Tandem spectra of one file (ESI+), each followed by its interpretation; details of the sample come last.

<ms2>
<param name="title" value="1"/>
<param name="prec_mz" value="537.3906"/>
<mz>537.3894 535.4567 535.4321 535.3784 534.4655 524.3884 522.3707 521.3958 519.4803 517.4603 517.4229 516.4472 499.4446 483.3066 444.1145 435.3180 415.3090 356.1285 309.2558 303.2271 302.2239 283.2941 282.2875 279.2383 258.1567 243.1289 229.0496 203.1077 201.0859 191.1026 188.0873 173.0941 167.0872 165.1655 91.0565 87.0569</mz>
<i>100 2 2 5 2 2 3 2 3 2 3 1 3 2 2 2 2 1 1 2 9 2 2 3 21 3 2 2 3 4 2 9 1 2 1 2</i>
<label>"C33H54NaO4+ precursor" "" "" "" "" "" "" "" "" "" "" "" "" "" "" "C28H44NaO2+" "" "" "" "" "" "" "" "" "" "" "" "" "C11H14NaO2+" "C10H16NaO2+" "" "" "" "" "" ""</label>
</ms2>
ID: Tentative composition C33H54NaO4+. This ion alone may not settle the call. It comes off at 713 s.

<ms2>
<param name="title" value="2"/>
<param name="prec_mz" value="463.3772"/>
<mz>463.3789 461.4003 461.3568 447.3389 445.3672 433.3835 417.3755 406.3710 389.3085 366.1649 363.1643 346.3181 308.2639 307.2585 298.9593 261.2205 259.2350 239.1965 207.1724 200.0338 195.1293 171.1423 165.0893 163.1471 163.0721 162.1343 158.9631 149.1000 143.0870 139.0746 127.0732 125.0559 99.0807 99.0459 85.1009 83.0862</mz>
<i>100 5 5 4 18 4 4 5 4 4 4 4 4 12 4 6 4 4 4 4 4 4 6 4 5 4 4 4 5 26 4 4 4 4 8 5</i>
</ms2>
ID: Tentative composition C29H51O4+. It comes off at 713 s.

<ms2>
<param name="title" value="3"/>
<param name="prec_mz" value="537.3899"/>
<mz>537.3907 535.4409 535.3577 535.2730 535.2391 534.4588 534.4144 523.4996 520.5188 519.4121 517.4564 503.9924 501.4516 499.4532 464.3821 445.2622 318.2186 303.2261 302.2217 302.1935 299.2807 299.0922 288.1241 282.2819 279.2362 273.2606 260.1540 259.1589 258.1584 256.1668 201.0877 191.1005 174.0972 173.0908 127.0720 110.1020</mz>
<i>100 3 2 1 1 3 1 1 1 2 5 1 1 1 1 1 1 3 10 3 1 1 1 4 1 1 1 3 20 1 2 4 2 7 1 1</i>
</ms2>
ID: Tentative composition C33H54NaO4+. This ion alone may not settle the call. It comes off at 714 s.

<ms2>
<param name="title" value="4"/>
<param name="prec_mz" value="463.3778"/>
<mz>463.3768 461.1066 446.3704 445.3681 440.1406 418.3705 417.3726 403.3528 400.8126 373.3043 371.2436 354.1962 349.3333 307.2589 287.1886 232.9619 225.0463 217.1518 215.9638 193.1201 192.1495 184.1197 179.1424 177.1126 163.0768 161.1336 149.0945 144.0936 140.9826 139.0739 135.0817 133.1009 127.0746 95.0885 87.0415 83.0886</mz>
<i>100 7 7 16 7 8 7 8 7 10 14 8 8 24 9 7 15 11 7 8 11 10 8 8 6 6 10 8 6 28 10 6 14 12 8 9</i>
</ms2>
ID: Tentative composition C29H51O4+. It comes off at 714 s.

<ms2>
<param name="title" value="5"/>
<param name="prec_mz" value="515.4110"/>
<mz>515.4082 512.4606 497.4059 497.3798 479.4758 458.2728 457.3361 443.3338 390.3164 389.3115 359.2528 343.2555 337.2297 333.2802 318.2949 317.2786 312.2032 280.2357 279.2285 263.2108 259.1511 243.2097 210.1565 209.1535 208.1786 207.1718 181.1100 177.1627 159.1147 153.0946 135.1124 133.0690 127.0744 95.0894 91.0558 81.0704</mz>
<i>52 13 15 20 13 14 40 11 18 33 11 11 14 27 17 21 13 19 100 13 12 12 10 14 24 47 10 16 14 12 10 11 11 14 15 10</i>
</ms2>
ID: Tentative composition C33H55O4+. This scan alone may not settle the call. It comes off at 715 s.

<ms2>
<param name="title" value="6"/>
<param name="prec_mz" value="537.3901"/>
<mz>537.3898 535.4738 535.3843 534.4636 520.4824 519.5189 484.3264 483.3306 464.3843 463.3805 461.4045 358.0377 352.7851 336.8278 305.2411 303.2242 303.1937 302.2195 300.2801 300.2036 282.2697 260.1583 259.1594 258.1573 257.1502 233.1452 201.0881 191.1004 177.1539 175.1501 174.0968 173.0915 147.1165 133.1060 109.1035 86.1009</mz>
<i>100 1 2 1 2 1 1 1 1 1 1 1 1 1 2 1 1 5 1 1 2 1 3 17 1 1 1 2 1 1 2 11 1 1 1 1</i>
<label>"C33H54NaO4+ precursor" "" "" "" "" "" "" "" "" "" "" "" "" "" "C18H34NaO2+" "" "" "" "" "" "" "" "" "" "" "" "" "" "" "" "" "C10H14NaO+" "C11H15+" "" "" ""</label>
</ms2>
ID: Tentative composition C33H54NaO4+. This ion alone may not settle the call. It comes off at 715 s.

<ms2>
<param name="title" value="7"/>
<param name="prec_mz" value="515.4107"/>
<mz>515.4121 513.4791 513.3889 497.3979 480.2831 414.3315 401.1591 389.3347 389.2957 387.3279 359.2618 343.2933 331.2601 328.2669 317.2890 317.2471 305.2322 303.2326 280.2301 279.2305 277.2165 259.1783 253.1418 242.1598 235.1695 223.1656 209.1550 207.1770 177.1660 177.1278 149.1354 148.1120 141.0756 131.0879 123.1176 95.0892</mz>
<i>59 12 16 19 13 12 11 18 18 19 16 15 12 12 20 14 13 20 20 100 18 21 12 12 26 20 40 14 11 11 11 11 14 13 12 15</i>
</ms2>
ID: Tentative composition C33H55O4+. This scan alone may not settle the call. It comes off at 717 s.

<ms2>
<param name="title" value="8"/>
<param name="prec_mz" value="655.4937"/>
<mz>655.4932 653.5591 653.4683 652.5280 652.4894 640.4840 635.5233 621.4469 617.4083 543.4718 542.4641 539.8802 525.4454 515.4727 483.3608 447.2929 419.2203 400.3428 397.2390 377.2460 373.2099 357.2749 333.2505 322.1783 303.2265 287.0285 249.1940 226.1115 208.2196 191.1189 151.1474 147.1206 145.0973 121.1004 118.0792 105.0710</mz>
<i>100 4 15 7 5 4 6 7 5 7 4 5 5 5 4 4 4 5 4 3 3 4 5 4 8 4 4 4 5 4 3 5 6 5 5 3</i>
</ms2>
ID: Tentative composition C39H68NaO6+. This ion alone may not settle the call. It comes off at 717 s.

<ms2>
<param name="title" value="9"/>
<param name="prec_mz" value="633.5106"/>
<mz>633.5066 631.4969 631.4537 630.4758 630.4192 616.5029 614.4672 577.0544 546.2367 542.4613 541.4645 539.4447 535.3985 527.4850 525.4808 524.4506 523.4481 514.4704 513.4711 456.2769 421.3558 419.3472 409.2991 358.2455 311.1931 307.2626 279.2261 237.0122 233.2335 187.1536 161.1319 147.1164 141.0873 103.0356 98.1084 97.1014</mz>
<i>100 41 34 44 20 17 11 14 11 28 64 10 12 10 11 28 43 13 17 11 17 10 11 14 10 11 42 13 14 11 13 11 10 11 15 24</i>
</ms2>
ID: Tentative composition C39H69O6+. This scan alone may not settle the call. It comes off at 718 s.

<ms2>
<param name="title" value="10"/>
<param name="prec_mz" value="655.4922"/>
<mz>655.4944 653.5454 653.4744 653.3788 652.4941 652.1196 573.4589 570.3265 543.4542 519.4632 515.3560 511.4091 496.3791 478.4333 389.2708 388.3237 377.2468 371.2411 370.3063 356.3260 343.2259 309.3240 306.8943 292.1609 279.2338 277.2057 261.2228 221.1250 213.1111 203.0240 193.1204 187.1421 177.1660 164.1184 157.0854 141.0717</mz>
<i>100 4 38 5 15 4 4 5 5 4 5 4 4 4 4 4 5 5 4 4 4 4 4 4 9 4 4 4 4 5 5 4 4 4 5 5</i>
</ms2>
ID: Tentative composition C41H67O6+. It comes off at 719 s.

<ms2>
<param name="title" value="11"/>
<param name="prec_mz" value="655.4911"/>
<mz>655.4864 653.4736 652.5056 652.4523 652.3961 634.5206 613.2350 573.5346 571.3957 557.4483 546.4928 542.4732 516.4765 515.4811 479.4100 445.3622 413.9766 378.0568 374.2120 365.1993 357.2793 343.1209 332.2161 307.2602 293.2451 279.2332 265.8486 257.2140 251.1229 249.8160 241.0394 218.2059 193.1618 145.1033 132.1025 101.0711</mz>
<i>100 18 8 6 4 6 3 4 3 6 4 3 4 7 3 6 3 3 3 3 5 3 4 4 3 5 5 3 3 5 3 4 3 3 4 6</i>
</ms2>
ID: Tentative composition C39H68NaO6+. This ion alone may not settle the call. It comes off at 721 s.

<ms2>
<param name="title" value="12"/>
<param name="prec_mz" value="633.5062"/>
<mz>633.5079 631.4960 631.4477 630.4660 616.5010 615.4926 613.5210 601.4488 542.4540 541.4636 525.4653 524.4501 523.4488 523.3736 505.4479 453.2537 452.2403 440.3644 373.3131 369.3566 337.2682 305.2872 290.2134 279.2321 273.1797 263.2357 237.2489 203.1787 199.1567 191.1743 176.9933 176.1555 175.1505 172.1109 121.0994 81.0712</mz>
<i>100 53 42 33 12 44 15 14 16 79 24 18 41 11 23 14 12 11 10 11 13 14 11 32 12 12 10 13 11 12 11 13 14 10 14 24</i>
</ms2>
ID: Tentative composition C39H69O6+. It comes off at 721 s.

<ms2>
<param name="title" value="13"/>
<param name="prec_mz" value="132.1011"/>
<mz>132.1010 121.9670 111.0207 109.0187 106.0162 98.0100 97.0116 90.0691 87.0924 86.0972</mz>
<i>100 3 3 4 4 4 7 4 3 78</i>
<label>"C6H14NO2+ precursor" "" "" "" "" "" "" "" "" "C5H12N+ (CH2O2 lost)"</label>
</ms2>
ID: C6H14NO2+; most likely C6H13NO2 as [M+H]+. No structure assigned. This scan alone may not settle the call. It comes off at 722 s.
Ranked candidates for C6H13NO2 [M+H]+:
- Leucine, CC(C)CC(N)C(=O)O, p=0.29
- Isoleucine, CCC(C)C(N)C(=O)O, p=0.03
- something else, p=0.68

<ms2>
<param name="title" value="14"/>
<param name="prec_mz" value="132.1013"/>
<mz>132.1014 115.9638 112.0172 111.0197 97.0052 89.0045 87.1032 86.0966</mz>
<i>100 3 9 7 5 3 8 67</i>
<label>"C6H14NO2+ precursor" "" "" "" "" "" "" "C5H12N+ (CH2O2 lost)"</label>
</ms2>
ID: [M+H]+ of C6H13NO2; a weak lead is Leucine, CC(C)CC(N)C(=O)O or something close to it. Class: Carboxylic acids and derivatives. It comes off at 723 s.
Ranked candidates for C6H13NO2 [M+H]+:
- Leucine, CC(C)CC(N)C(=O)O, p=0.63
- Isoleucine, CCC(C)C(N)C(=O)O, p=0.06
- something else, p=0.31

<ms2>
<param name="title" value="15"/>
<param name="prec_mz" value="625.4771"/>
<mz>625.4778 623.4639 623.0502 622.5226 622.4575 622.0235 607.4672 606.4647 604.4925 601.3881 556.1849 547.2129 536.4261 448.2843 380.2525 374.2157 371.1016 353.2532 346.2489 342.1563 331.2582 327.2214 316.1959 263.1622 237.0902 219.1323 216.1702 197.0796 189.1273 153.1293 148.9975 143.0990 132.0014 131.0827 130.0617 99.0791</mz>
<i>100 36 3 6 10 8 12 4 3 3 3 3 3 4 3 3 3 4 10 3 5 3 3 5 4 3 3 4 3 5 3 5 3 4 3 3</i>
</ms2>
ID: Tentative composition C40H65O5+. This scan alone may not settle the call. It comes off at 723 s.

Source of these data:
Species: Mus musculus
Instrument: maXis
Preparation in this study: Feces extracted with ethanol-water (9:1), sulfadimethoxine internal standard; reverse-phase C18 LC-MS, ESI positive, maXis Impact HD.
Treatment: high-fat diet
Antibiotics: none
Health: FVB, NASH driven HCC
Extract: ethanol-water (9:1)
Strain: FVB
Time: 5 months
Material: feces
Method: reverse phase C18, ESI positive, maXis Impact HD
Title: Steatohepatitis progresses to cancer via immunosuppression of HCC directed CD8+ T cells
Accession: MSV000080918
